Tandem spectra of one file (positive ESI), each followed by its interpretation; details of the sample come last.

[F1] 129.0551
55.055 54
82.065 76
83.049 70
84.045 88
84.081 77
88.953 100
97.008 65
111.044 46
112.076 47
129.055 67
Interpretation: Losses from the precursor: H2O to 111.044, CH2O2 to 83.049, C2H2O3 to 55.055. Fragments with one fitting formula: 111.044 C6H7O2+, 84.045 C4H6NO+, 83.049 C5H7O+. Often a marker: 84.045 (glutamate or glutamine fragment); isomers are possible. Eluted at 85 s.

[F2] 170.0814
84.960 28
88.953 31
89.071 29
100.112 100
107.086 34
111.044 35 C6H7O2+ (C2H5NO lost)
125.096 32
126.055 44 C6H8NO2+ (C2H4O lost)
128.071 30 C6H10NO2+ (C2H2O lost)
148.977 32
Interpretation: Best ion formula, uncertain: C8H12NO3+. Eluted at 83 s.

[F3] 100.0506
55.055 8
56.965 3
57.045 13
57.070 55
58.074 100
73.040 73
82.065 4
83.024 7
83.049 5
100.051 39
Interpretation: C3H6N3O+; most likely C3H5N3O as [M+H]+. No structure assigned. Some main peaks are unassigned, so the spectrum may be mixed. Eluted at 91 s.

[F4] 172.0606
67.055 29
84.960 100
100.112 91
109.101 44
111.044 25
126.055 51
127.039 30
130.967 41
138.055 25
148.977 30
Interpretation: Ion formula C7H10NO4+; adduct and structure open. This scan alone may not settle the call. Some main peaks are unassigned, so the spectrum may be mixed. Eluted at 94 s.

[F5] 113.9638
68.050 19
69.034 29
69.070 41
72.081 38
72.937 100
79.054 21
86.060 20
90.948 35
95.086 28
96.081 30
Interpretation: Probably not a sample metabolite as such: iron adduct ion, FeC2H4NO+. This scan alone may not settle the call. Eluted at 64 s.

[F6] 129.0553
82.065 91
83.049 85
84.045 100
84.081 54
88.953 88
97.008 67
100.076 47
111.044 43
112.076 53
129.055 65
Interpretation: Losses from the precursor: H2O to 111.044, CH2O2 to 83.049. Fragments with one fitting formula: 111.044 C6H7O2+, 84.045 C4H6NO+, 83.049 C5H7O+. Often a marker: 84.045 (glutamate or glutamine fragment); isomers are possible. Eluted at 61 s.

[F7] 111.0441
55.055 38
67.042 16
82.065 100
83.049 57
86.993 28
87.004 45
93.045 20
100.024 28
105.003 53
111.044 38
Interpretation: C6H7O2+; most likely C6H6O2 as [M+H]+. No structure assigned. Eluted at 65 s.

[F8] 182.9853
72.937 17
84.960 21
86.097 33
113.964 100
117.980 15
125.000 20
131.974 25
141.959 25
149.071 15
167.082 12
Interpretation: Probably not a sample metabolite as such: iron adduct ion, FeC5H7N2O2+. Eluted at 88 s.

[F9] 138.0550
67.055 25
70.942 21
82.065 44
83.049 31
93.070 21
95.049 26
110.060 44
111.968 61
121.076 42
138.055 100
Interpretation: Ion formula C7H8NO2+; adduct and structure open. Eluted at 63 s.

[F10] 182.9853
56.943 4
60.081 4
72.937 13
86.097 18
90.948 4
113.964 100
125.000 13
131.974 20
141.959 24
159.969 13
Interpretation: Reads as inorganic or metal-containing ion. Eluted at 53 s.

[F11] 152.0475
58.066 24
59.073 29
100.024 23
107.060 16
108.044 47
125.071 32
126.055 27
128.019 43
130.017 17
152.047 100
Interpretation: Best ion formula, uncertain: C6H11KNO+. This ion alone may not settle the call. Some main peaks are unassigned, so the spectrum may be mixed. Eluted at 64 s.

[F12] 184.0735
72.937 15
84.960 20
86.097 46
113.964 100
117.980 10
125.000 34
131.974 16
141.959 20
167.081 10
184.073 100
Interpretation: Ion formula C5H15NO4P+; adduct and structure open. Some main peaks are unassigned, so the spectrum may be mixed. Eluted at 61 s.

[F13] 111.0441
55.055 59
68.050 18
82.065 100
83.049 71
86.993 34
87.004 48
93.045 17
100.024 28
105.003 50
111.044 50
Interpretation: Losses from the precursor: CO to 83.049. Fragments with one fitting formula: 83.049 C5H7O+. Eluted at 52 s.

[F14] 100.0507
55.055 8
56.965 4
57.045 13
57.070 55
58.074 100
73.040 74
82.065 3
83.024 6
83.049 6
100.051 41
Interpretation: C3H6N3O+; most likely C3H5N3O as [M+H]+. No structure assigned. Some main peaks are unassigned, so the spectrum may be mixed. Eluted at 81 s.

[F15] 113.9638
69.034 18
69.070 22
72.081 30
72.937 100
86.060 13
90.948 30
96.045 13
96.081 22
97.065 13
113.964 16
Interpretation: Probably not a sample metabolite as such: iron adduct ion, FeC2H4NO+. This scan alone may not settle the call. Eluted at 94 s.

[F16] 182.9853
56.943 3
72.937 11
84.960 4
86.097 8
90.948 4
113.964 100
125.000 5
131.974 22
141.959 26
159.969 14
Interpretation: Reads as inorganic or metal-containing ion. Eluted at 95 s.

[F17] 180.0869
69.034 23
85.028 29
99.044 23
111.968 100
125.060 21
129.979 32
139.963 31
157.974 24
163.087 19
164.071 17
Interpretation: Best ion formula, uncertain: C6H14NO5+. Some main peaks are unassigned, so the spectrum may be mixed. Eluted at 88 s.

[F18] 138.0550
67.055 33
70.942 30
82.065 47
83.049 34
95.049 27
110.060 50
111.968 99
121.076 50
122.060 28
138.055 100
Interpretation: Ion formula C7H8NO2+; adduct and structure open. Eluted at 77 s.

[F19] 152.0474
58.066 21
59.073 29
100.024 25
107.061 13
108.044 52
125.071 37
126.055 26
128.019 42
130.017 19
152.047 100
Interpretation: Best ion formula, uncertain: C6H11KNO+. This ion alone may not settle the call. Some main peaks are unassigned, so the spectrum may be mixed. Eluted at 86 s.

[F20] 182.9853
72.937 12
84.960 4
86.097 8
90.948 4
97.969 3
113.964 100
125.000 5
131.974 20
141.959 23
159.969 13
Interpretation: Reads as inorganic or metal-containing ion. Eluted at 85 s.

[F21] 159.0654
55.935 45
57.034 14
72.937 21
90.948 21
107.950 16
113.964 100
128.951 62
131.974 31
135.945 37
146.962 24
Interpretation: Best ion formula, uncertain: C7H11O4+. May be an in-source fragment. Some main peaks are unassigned, so the spectrum may be mixed. Eluted at 82 s.

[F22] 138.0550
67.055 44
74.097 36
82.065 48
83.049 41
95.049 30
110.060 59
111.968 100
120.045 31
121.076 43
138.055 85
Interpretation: Ion formula C7H8NO2+; adduct and structure open. Eluted at 52 s.

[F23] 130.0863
67.055 36 C5H7+ (CH5NO2 lost)
84.045 100 C4H6NO+ (C2H6O lost)
84.081 47 C5H10N+ (CH2O2 lost)
87.004 39
88.953 58
89.940 38
97.008 51
107.951 46
112.076 30 C6H10NO+ (H2O lost)
130.086 76 C6H12NO2+ precursor
Interpretation: C6H12NO2+; most likely C6H11NO2 as [M+H]+. No structure assigned. Eluted at 50 s.

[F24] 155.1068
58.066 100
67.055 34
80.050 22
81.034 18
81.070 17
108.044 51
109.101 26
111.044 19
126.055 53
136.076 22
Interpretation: C9H15O2+; most likely C9H14O2 as [M+H]+. No structure assigned. Some main peaks are unassigned, so the spectrum may be mixed. Eluted at 79 s.

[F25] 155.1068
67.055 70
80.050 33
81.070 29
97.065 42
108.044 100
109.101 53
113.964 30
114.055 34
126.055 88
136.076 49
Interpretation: C9H15O2+; most likely C9H14O2 as [M+H]+. No structure assigned. Eluted at 52 s.

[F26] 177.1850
57.070 100 C4H9+
58.074 4
88.022 3
111.044 5
128.951 13
135.945 3
146.962 3
149.012 4
149.024 4
150.091 4
Interpretation: Best ion formula, uncertain: C10H25O2+. Eluted at 87 s.
Candidates for C5H12O [2M+H]+, with the chance of each: Methyl tert-butyl ether, COC(C)(C)C, p=0.30; none of these, p=0.70

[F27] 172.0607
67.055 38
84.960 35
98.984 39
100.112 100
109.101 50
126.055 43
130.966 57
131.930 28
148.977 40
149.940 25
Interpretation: Ion formula C7H10NO4+; adduct and structure open. This scan alone may not settle the call. Some main peaks are unassigned, so the spectrum may be mixed. Eluted at 58 s.

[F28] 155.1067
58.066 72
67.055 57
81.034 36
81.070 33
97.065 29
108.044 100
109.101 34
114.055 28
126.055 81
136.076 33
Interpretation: C9H15O2+; most likely C9H14O2 as [M+H]+. No structure assigned. Some main peaks are unassigned, so the spectrum may be mixed. Eluted at 90 s.

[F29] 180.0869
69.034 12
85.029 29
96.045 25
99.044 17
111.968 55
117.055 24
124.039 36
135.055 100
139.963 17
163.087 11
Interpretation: Ion formula C6H14NO5+; adduct and structure open. Some main peaks are unassigned, so the spectrum may be mixed. Eluted at 56 s.

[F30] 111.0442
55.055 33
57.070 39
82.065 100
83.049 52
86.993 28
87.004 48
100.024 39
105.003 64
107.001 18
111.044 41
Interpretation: C6H7O2+; most likely C6H6O2 as [M+H]+. No structure assigned. Eluted at 81 s.

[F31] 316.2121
84.081 4 C5H10N+
85.065 6 C5H9O+
99.044 6 C5H7O2+
102.091 6 C5H12NO+
123.117 7 C9H15+
159.065 20 C7H11O4+
176.092 22 C7H14NO4+
216.123 100 C10H18NO4+
217.127 11
316.212 86 C16H30NO5+ precursor
Interpretation: Tentatively COC(=O)CCC(=O)OCCN1C(C)(C)CC(O)CC1(C)C (C16H29NO5, [M+H]+). Eluted at 62 s.
Candidates for C16H29NO5 [M+H]+, with the chance of each: COC(=O)CCC(=O)OCCN1C(C)(C)CC(O)CC1(C)C, p=0.65; C=C(CC(=O)OC)OOCCN1C(C)(C)CC(O)CC1(C)C, p=0.06; COC(=O)CCC(=O)OCCN1C(C)(C)CCC(O)C1(C)C, p=0.03; none of these, p=0.26

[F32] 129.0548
58.066 100
59.050 75 C3H7O+ (C3H2O2 lost)
82.065 13
83.049 14 C5H7O+ (CH2O2 lost)
83.086 11
84.045 12
88.953 11
97.008 11
101.060 81 C5H9O2+ (CO lost)
129.055 14 C6H9O3+ precursor
Interpretation: C6H9O3+; most likely C6H8O3 as [M+H]+. No structure assigned. Eluted at 74 s.
Candidates, with the chance of each: Sotolon, CC1=C(O)C(=O)OC1C as [M+H]+, p=0.05; 5-hydroxy-3,4-dimethyl-3H-furan-2-one, CC1=C(O)OC(=O)C1C as [M+H]+, p=0.05; 3-hydroxy-2,4-dimethyl-2H-furan-5-one, CC1=C(O)C(C)OC1=O as [M+H]+, p=0.05; 5-hydroxy-4,5-dimethylfuran-2-one, CC1=CC(=O)OC1(C)O as [M+H]+, p=0.05; adipic acid, O=C(O)CCCCC(=O)O as [M+H-H2O]+, p=0.04; none of these, p=0.76

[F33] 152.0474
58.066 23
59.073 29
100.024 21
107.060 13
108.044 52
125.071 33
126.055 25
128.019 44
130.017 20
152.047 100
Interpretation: Best ion formula, uncertain: C6H11KNO+. This ion alone may not settle the call. Some main peaks are unassigned, so the spectrum may be mixed. Eluted at 76 s.

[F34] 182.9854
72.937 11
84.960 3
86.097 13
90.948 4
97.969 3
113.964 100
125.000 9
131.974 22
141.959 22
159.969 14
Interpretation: Reads as inorganic or metal-containing ion. Eluted at 64 s.

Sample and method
Organism: Homo sapiens
MS platform: Q Exactive
Study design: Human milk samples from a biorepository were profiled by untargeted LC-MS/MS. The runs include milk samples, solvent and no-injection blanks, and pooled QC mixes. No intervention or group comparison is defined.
Material: human milk
Tags: Human milk, Breastmilk
